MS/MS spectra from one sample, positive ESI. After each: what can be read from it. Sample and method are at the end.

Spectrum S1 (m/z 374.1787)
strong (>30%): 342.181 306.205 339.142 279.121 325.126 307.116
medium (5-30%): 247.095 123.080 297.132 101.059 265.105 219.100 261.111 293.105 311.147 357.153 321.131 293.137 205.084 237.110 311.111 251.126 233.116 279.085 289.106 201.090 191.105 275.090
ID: C17H28NO8+; most likely C17H24O8 as [M+NH4]+. No structure assigned. (p = 0.92). Eluted at 354 s.
Annotated peaks: 101.059 C5H9O2+ | 123.080 C8H11O+ | 191.105 C12H15O2+ (C5H13NO6 lost) | 201.090 C13H13O2+ (C4H15NO6 lost) | 205.084 C12H13O3+ (C5H15NO5 lost) | 233.116 C14H17O3+ (C3H11NO5 lost) | 237.110 C13H17O4+ (C4H11NO4 lost) | 247.095 C14H15O4+ (C3H13NO4 lost) | 251.126 C14H19O4+ (C3H9NO4 lost) | 261.111 C15H17O4+ (C2H11NO4 lost) | 265.105 C14H17O5+ (C3H11NO3 lost) | 275.090 C15H15O5+ (C2H13NO3 lost) | 279.085 C14H15O6+ (C3H13NO2 lost) | 279.121 C15H19O5+ (C2H9NO3 lost) | 289.106 C16H17O5+ (CH11NO3 lost) | 293.137 C16H21O5+ (CH7NO3 lost) | 297.132 C15H21O6+ (C2H7NO2 lost) | 307.116 C16H19O6+ (CH9NO2 lost) | 311.111 C15H19O7+ (C2H9NO lost) | 311.147 C16H23O6+ (CH5NO2 lost) | 321.131 C17H21O6+ (2 H2O + NH3 lost) | 325.126 C16H21O7+ (CH7NO lost) | 339.142 C17H23O7+ (H2O + NH3 lost) | 357.153 C17H25O8+ (NH3 lost)

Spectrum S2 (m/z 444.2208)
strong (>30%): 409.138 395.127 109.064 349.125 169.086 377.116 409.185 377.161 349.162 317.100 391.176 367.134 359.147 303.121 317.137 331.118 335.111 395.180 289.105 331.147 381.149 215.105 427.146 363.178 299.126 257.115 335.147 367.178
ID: Ion formula C21H34NO9+; adduct and structure open. A better scan would help confirm this. Eluted at 373 s.

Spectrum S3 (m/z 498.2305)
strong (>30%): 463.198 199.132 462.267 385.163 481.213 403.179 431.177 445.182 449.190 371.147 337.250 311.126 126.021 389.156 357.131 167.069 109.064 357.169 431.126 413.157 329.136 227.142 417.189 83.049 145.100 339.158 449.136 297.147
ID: Best ion formula, uncertain: C24H36NO10+. (p = 0.59). Eluted at 378 s.
Annotated peaks: 83.049 C5H7O+ | 109.064 C7H9O+ | 145.100 C11H13+ | 167.069 C9H11O3+ | 199.132 C11H19O3+ | 227.142 C16H19O+ | 339.158 C21H23O4+ (C3H13NO6 lost) | 371.147 C21H23O6+ (C3H13NO4 lost) | 385.163 C22H25O6+ (C2H11NO4 lost) | 389.156 C21H25O7+ (C3H11NO3 lost) | 413.157 C23H25O7+ (CH11NO3 lost) | 417.189 C23H29O7+ (CH7NO3 lost) | 431.177 C19H29NO10+• | 445.182 C24H29O8+ (2 H2O + NH3 lost)

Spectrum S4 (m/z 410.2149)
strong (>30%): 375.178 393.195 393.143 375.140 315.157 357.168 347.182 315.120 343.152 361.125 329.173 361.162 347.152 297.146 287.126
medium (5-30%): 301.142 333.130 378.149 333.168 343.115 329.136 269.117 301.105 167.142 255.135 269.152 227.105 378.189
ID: Neutral losses: CH4O to 378.189, H2O + NH3 to 375.178. Low-mass fragments fit 167.142 C11H19O+. Eluted at 386 s.

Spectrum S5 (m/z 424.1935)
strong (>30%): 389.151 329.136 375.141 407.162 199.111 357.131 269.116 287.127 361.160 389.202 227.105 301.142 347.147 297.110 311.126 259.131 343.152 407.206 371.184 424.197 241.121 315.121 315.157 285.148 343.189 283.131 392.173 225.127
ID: C21H30NO8+; most likely C21H26O8 as [M+NH4]+. No structure assigned. (p = 0.95). Eluted at 406 s.
Annotated peaks: 199.111 C14H15O+ | 225.127 C16H17O+ (C5H13NO7 lost) | 227.105 C15H15O2+ (C6H15NO6 lost) | 241.121 C16H17O2+ (C5H13NO6 lost) | 259.131 C16H19O3+ (C5H11NO5 lost) | 283.131 C18H19O3+ (C3H11NO5 lost) | 285.148 C18H21O3+ (C3H9NO5 lost) | 287.127 C17H19O4+ (C4H11NO4 lost) | 297.110 C18H17O4+ (C3H13NO4 lost) | 301.142 C18H21O4+ (C3H9NO4 lost) | 311.126 C19H19O4+ (C2H11NO4 lost) | 315.121 C18H19O5+ (C3H11NO3 lost) | 315.157 C19H23O4+ (C2H7NO4 lost) | 329.136 C19H21O5+ (C2H9NO3 lost) | 343.152 C20H23O5+ (CH7NO3 lost) | 347.147 C19H23O6+ (C2H7NO2 lost) | 357.131 C20H21O6+ (CH9NO2 lost) | 375.141 C20H23O7+ (CH7NO lost) | 424.197 C21H30NO8+ precursor

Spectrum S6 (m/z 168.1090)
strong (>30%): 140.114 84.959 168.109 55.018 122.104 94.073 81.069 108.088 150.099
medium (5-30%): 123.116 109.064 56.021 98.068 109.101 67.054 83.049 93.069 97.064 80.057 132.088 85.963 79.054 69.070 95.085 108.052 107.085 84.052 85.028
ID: Ion formula C10H15O2+; adduct and structure open. What was isolated is the M+1 isotope of that ion. Eluted at 450 s.

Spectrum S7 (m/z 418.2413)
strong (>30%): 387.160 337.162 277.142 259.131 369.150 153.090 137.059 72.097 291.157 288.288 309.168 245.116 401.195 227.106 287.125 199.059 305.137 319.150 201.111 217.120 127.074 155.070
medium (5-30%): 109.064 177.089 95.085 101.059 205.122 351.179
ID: C20H36NO8+; most likely C20H32O8 as [M+NH4]+. No structure assigned. (p = 0.72). Eluted at 500 s.
Annotated peaks: 95.085 C7H11+ | 101.059 C5H9O2+ | 109.064 C7H9O+ | 127.074 C7H11O2+ | 137.059 C8H9O2+ | 153.090 C9H13O2+ | 155.070 C8H11O3+ | 177.089 C11H13O2+ | 199.059 C9H11O5+ | 201.111 C10H17O4+ | 205.122 C13H17O2+ | 217.120 C14H17O2+ | 287.125 C17H19O4+ (C3H17NO4 lost) | 291.157 C17H23O4+ (C3H13NO4 lost) | 305.137 C17H21O5+ (C3H15NO3 lost) | 309.168 C17H25O5+ (C3H11NO3 lost) | 337.162 C18H25O6+ (C2H11NO2 lost)

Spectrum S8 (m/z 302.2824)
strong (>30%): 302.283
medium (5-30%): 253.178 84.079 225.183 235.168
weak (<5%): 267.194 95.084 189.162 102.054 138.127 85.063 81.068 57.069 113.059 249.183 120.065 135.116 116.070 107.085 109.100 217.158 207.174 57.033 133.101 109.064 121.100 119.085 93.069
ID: Low-mass fragments fit 138.127 C9H16N+, 135.116 C10H15+, 133.101 C10H13+, 121.100 C9H13+, 119.085 C9H11+, 109.100 C8H13+, 107.085 C8H11+, 102.054 C4H8NO2+. Eluted at 548 s.

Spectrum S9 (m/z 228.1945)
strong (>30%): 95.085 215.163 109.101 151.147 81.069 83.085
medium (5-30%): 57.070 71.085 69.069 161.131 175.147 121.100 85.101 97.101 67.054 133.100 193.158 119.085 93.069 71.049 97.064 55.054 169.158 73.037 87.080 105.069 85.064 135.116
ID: C13H26NO2+; most likely C13H22O2 as [M+NH4]+. No structure assigned. (p = 0.83). Eluted at 554 s.
Annotated peaks: 55.054 C4H7+ (C9H19NO2 lost) | 57.070 C4H9+ (C9H17NO2 lost) | 67.054 C5H7+ (C8H19NO2 lost) | 69.069 C5H9+ (C8H17NO2 lost) | 71.049 C4H7O+ (C9H19NO lost) | 71.085 C5H11+ (C8H15NO2 lost) | 81.069 C6H9+ (C7H17NO2 lost) | 83.085 C6H11+ (C7H15NO2 lost) | 85.064 C5H9O+ (C8H17NO lost) | 85.101 C6H13+ (C7H13NO2 lost) | 87.080 C5H11O+ (C8H15NO lost) | 93.069 C7H9+ (C6H17NO2 lost) | 95.085 C7H11+ (C6H15NO2 lost) | 97.064 C6H9O+ (C7H17NO lost) | 97.101 C7H13+ (C6H13NO2 lost) | 105.069 C8H9+ (C5H17NO2 lost) | 109.101 C8H13+ (C5H13NO2 lost) | 119.085 C9H11+ (C4H15NO2 lost) | 121.100 C9H13+ (C4H13NO2 lost) | 133.100 C10H13+ (C3H13NO2 lost) | 135.116 C10H15+ (C3H11NO2 lost) | 151.147 C11H19+ (C2H7NO2 lost) | 161.131 C12H17+ (CH9NO2 lost) | 169.158 C11H21O+ (C2H5NO lost) | 175.147 C13H19+ (2 H2O + NH3 lost) | 193.158 C13H21O+ (H2O + NH3 lost)

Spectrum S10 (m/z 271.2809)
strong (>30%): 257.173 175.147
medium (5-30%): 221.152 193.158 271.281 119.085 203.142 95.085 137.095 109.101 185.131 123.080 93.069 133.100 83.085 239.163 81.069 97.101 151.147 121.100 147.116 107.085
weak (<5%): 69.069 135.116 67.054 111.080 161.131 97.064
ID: No annotation. Eluted at 561 s.

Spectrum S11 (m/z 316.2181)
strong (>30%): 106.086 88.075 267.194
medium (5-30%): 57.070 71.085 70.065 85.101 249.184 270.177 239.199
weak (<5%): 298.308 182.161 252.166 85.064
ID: Low-mass fragments fit 106.086 C4H12NO2+, 88.075 C4H10NO+, 85.101 C6H13+, 71.085 C5H11+, 70.065 C4H8N+, 57.070 C4H9+. Eluted at 578 s.

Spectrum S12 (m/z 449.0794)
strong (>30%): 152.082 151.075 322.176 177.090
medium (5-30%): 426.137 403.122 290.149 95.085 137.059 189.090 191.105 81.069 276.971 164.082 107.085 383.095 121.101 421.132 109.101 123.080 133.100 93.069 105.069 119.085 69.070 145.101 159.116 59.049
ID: Low-mass fragments fit 159.116 C12H15+, 151.075 C9H11O2+, 145.101 C11H13+, 137.059 C8H9O2+, 133.100 C10H13+, 123.080 C8H11O+, 121.101 C9H13+, 119.085 C9H11+, 109.101 C8H13+, 107.085 C8H11+, 105.069 C8H9+, 95.085 C7H11+, 93.069 C7H9+, 81.069 C6H9+, 69.070 C5H9+, 59.049 C3H7O+. Eluted at 579 s.

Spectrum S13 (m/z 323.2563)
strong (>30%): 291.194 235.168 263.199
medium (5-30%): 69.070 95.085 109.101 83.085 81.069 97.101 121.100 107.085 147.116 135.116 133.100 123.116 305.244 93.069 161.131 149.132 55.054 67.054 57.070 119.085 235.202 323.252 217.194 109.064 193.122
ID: Ion formula C20H35O3+; adduct and structure open. (p = 1.00). Eluted at 614 s.
Annotated peaks: 55.054 C4H7+ | 57.070 C4H9+ | 67.054 C5H7+ | 69.070 C5H9+ | 81.069 C6H9+ | 83.085 C6H11+ | 93.069 C7H9+ | 95.085 C7H11+ | 97.101 C7H13+ | 107.085 C8H11+ | 109.064 C7H9O+ | 109.101 C8H13+ | 119.085 C9H11+ | 121.100 C9H13+ | 123.116 C9H15+ | 133.100 C10H13+ (C10H22O3 lost) | 135.116 C10H15+ (C10H20O3 lost) | 147.116 C11H15+ (C9H20O3 lost) | 149.132 C11H17+ (C9H18O3 lost) | 161.131 C12H17+ (C8H18O3 lost) | 193.122 C12H17O2+ (C8H18O lost) | 217.194 C16H25+ (C4H10O3 lost) | 235.168 C15H23O2+ (C5H12O lost) | 263.199 C17H27O2+ (C3H8O lost)

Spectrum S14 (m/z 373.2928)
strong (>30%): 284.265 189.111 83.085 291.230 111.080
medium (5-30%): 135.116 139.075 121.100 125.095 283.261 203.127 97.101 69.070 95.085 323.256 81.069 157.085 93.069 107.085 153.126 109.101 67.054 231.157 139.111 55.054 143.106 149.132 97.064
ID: C21H41O5+; most likely C21H40O5 as [M+H]+. No structure assigned. A better scan would help confirm this. (p = 0.90). Eluted at 624 s.
Annotated peaks: 55.054 C4H7+ | 67.054 C5H7+ | 69.070 C5H9+ | 81.069 C6H9+ | 83.085 C6H11+ | 93.069 C7H9+ | 95.085 C7H11+ | 97.064 C6H9O+ | 97.101 C7H13+ | 107.085 C8H11+ | 109.101 C8H13+ | 111.080 C7H11O+ | 121.100 C9H13+ | 125.095 C8H13O+ | 135.116 C10H15+ | 139.075 C8H11O2+ | 139.111 C9H15O+ | 143.106 C8H15O2+ | 149.132 C11H17+ | 153.126 C10H17O+ | 157.085 C8H13O3+ | 189.111 C9H17O4+ (C12H24O lost) | 203.127 C10H19O4+ (C11H22O lost) | 231.157 C12H23O4+ (C9H18O lost) | 283.261 C18H35O2+ (C3H6O3 lost) | 291.230 C19H31O2+ (C2H10O3 lost) | 323.256 C20H35O3+ (CH6O2 lost)

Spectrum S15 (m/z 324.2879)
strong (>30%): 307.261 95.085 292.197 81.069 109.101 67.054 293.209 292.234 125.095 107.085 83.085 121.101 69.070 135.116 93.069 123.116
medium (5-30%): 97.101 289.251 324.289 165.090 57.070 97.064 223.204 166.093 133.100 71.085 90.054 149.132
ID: C20H38NO2+; most likely C20H34O2 as [M+NH4]+. No structure assigned. (p = 0.81). Eluted at 629 s.
Annotated peaks: 57.070 C4H9+ | 67.054 C5H7+ | 69.070 C5H9+ | 71.085 C5H11+ | 81.069 C6H9+ | 83.085 C6H11+ | 93.069 C7H9+ | 95.085 C7H11+ | 97.064 C6H9O+ | 97.101 C7H13+ | 107.085 C8H11+ | 109.101 C8H13+ | 121.101 C9H13+ | 123.116 C9H15+ | 125.095 C8H13O+ (C12H25NO lost) | 133.100 C10H13+ (C10H25NO2 lost) | 135.116 C10H15+ (C10H23NO2 lost) | 149.132 C11H17+ (C9H21NO2 lost) | 165.090 C10H13O2+ (C10H25N lost) | 223.204 C15H27O+ (C5H11NO lost) | 289.251 C20H33O+ (H2O + NH3 lost) | 307.261 C20H35O2+ (NH3 lost) | 324.289 C20H38NO2+ precursor

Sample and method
Source given for the study: environmental samples
Extract: PPL solid-phase extraction
Method: laboratory 30
Material: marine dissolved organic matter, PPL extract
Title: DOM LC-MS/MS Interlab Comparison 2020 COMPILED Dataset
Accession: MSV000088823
